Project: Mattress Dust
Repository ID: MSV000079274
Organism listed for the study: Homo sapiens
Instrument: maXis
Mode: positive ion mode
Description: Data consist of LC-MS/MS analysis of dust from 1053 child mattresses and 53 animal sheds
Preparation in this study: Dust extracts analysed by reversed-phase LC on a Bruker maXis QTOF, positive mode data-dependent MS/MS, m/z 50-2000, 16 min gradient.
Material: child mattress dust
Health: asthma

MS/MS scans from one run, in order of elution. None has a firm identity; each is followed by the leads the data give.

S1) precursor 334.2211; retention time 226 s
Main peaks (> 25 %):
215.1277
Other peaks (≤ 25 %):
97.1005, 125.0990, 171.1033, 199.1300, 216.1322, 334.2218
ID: Low-mass fragments fit 97.1005 C7H13+. Formula candidates: C16H32NO6+ (score 0.38, explains 62%).

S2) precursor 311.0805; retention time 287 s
Main peaks (> 25 %):
108.0451 [C6H6NO+], 156.0109 [C6H6NO2S+ from *S(=O)(=O)c1ccc(N)cc1], 156.0766 [C6H10N3O2+ from *Nc1cc(OC)nc(OC)n1]
Other peaks (≤ 25 %):
92.0503 [C6H6N+ from *c1ccc(N)cc1], 109.0490, 124.0498, 126.0657, 127.0500, 140.0428, 141.0533, 154.0615 [C6H8N3O2+ from *Nc1cc(OC)nc(OC)n1], 155.0676, 157.0140, 157.0795, 158.0072, 173.0565 [C6H9N2O4+], 218.0217, 219.0244, 229.0689, 230.0794, 245.1025 [C12H13N4O2+ (H2O2S lost)], 311.0786 [precursor]
ID: [M+H]+ of C12H14N4O4S, probably Sulfadimethoxine, COc1cc(NS(=O)(=O)c2ccc(N)cc2)nc(OC)n1. Confidence 0.78.
Possible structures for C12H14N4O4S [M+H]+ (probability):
  Sulfadimethoxine, COc1cc(NS(=O)(=O)c2ccc(N)cc2)nc(OC)n1 (0.78)
  sulphamoprine, COc1cc(OC)nc(NS(=O)(=O)c2ccc(N)cc2)n1 (0.09)
  Sulfadoxine, COc1ncnc(NS(=O)(=O)c2ccc(N)cc2)c1OC (0.05)
  none of these (0.08)

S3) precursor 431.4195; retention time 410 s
Main peaks (> 25 %):
146.1170 [C7H16NO2+], 298.3102 [C19H40NO+], 326.3405 [C21H44NO+], 327.3430, 431.4189 [precursor]
Other peaks (≤ 25 %):
118.0872 [C5H12NO2+], 147.1202, 299.3130, 312.2583, 328.3412
ID: [M+H]+ of C25H54N2O3; probably CCCCCCCCCCCCCCCCN(CCO)CCCN(CCO)CCO or a near isomer. Confidence 0.72.
Possible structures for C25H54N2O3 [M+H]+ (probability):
  CCCCCCCCCCCCCCCCN(CCO)CCCN(CCO)CCO (0.72)
  none of these (0.28)

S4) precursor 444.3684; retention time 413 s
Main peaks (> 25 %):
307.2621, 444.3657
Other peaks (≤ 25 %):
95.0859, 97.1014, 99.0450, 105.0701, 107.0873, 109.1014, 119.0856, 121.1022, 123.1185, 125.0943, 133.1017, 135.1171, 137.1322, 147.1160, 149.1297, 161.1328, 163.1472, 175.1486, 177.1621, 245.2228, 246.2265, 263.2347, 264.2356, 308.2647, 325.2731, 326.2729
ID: Low-mass fragments fit 121.1022 C9H13+, 107.0873 C8H11+.

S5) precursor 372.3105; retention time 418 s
Main peaks (> 25 %):
253.2152 [C16H29O2+], 268.2627 [C17H34NO+]
Other peaks (≤ 25 %):
95.0853 [C7H11+], 97.1014, 109.1004, 133.0980, 135.1167, 254.2180, 269.2630, 372.3122 [precursor]
ID: Best ion formula, uncertain: C21H42NO4+. Confidence 0.64.
Possible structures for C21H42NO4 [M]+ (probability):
  CCCCCCCCCCCC(CC(=O)OCC[N+](C)(C)C)OC(C)=O (in silico) (0.11)
  none of these (0.89)

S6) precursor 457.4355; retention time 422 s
Main peaks (> 25 %):
146.1173 [C7H16NO2+], 324.3239 [C21H42NO+], 352.3561 [C23H46NO+], 353.3582, 457.4349 [precursor]
Other peaks (≤ 25 %):
118.0864 [C5H12NO2+], 119.0895, 147.1197, 325.3264, 326.3362, 354.3617
ID: Tentatively CCCCCCCCC=CCCCCCCCCN(CCO)CCCN(CCO)CCO or a related isomer (C27H56N2O3, [M+H]+). Confidence 0.65.
Possible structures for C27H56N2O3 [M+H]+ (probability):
  CCCCCCCCC=CCCCCCCCCN(CCO)CCCN(CCO)CCO (0.65)
  none of these (0.35)

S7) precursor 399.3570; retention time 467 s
Main peaks (> 25 %):
296.2939 [C19H38NO+]
Other peaks (≤ 25 %):
281.2461 [C18H33O2+], 282.2506, 297.2967, 298.2981
ID: [M+H]+ of C23H46N2O3; probably pendecamaine, CCCCCCCCCCCCCCCC(=O)NCCC[N+](C)(C)CC(=O)[O-] or a near isomer. Confidence 0.80.
Possible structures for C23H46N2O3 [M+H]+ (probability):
  pendecamaine, CCCCCCCCCCCCCCCC(=O)NCCC[N+](C)(C)CC(=O)[O-] (0.80)
  none of these (0.20)

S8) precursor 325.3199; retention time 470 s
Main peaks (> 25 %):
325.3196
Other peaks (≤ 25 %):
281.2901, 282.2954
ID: The ion is C20H41N2O+. A better scan would help confirm this.

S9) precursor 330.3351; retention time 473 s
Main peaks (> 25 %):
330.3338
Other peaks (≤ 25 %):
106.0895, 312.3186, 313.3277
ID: Best ion formula, uncertain: C20H44NO2+. A better scan would help confirm this.

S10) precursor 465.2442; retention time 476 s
Main peaks (> 25 %):
385.2922 [C20H42NaO5+ (SO3 lost)], 386.2937
Other peaks (≤ 25 %):
365.1447, 383.1562, 387.2835, 401.1626, 419.1753, 420.1757, 437.1821, 460.1751, 465.2467 [precursor]
ID: Tentatively CCCCCCCCCCCCOCCOCCOCCOCCOS(=O)(=O)O or a related isomer (C20H42O8S, [M+Na]+). Confidence 0.66.
Possible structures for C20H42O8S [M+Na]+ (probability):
  CCCCCCCCCCCCOCCOCCOCCOCCOS(=O)(=O)O (0.66)
  none of these (0.34)

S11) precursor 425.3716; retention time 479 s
Main peaks (> 25 %):
322.3088 [C21H40NO+]
Other peaks (≤ 25 %):
151.1452, 307.2613 [C20H35O2+], 308.2626, 323.3122, 324.3160
ID: Tentatively CCCCCCCCC=CCCCCCCCC(=O)NCCC[N+](C)(C)CC(=O)[O-] or a related isomer (C25H48N2O3, [M+H]+). Confidence 0.68.
Possible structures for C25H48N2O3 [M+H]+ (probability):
  CCCCCCCCC=CCCCCCCCC(=O)NCCC[N+](C)(C)CC(=O)[O-] (0.68)
  none of these (0.32)

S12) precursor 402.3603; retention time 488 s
Main peaks (> 25 %):
283.2649 [C18H35O2+], 284.2665
Other peaks (≤ 25 %):
283.8149, 285.2682, 402.3576 [precursor]
ID: Best ion formula, uncertain: C23H48NO4+. Confidence 0.63.
Possible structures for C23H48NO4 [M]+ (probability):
  2-hexadecanoyloxyethyl-bis(2-hydroxyethyl)-methylazanium, CCCCCCCCCCCCCCCC(=O)OCC[N+](C)(CCO)CCO (0.47)
  none of these (0.53)

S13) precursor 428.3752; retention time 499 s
Main peaks (> 25 %):
309.2797 [C20H37O2+], 310.2818
Other peaks (≤ 25 %):
311.2852, 428.3730 [precursor]
ID: Tentatively CCCCCCCCC=CCCCCCCCC(=O)OCC[N+](C)(CCO)CCO or a related isomer (C25H50NO4, [M]+). Confidence 0.59.
Possible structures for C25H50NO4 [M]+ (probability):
  CCCCCCCCC=CCCCCCCCC(=O)OCC[N+](C)(CCO)CCO (0.59)
  none of these (0.41)

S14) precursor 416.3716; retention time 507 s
Main peaks (> 25 %):
297.2769 [C19H37O2+]
Other peaks (≤ 25 %):
298.2803, 299.2823, 416.3731 [precursor]
ID: Best ion formula, uncertain: C24H50NO4+. Confidence 0.75.
Possible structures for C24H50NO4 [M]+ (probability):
  CCCCCCCCCCCCCCCCC(=O)OCC[N+](C)(CCO)CCO (in silico) (0.11)
  none of these (0.89)

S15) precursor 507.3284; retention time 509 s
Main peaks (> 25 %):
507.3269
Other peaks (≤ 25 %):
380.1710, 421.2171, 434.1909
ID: The ion is C29H47O7+. A better scan would help confirm this.
